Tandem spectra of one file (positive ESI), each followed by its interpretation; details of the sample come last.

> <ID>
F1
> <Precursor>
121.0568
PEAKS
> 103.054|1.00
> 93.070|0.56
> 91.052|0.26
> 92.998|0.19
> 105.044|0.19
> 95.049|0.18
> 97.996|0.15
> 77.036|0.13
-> Formula: undetermined. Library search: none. RT = 0.5 min

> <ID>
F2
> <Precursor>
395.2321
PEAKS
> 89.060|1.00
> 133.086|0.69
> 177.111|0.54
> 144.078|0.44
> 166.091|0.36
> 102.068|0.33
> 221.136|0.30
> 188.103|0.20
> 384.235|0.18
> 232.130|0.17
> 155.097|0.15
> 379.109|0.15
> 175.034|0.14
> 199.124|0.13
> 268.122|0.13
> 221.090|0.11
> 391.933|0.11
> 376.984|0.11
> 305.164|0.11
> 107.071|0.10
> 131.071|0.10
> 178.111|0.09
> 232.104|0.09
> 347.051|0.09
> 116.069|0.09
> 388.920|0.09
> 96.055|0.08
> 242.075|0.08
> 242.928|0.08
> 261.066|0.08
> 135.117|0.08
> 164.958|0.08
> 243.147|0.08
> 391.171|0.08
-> Fragments with one fitting formula: 135.117 C10H15+, 133.086 C6H13O3+, 116.069 C5H10NO2+, 96.055 C4H6N3+, 89.060 C4H9O2+. Formula: undetermined. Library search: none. RT = 3.2 min

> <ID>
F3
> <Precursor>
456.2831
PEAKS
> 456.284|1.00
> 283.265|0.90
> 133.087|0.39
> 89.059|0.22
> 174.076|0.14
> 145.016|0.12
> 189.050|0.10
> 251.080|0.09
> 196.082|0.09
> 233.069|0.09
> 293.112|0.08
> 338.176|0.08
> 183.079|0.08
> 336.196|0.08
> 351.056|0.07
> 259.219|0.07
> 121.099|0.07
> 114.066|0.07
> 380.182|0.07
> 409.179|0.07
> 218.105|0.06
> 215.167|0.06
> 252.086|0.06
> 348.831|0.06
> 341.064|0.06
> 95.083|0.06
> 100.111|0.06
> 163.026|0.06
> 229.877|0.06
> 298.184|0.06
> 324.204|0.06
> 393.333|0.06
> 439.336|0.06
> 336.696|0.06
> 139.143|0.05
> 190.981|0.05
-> Fragments with one fitting formula: 133.087 C6H13O3+, 100.111 C6H14N+, 89.059 C4H9O2+. Formula: undetermined. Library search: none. RT = 7.4 min

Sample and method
Species: Homo sapiens
MS platform: maXis
Study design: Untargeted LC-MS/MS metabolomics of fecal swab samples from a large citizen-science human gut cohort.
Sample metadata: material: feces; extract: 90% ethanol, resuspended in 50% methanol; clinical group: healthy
Title: AmericanGut3K dataset
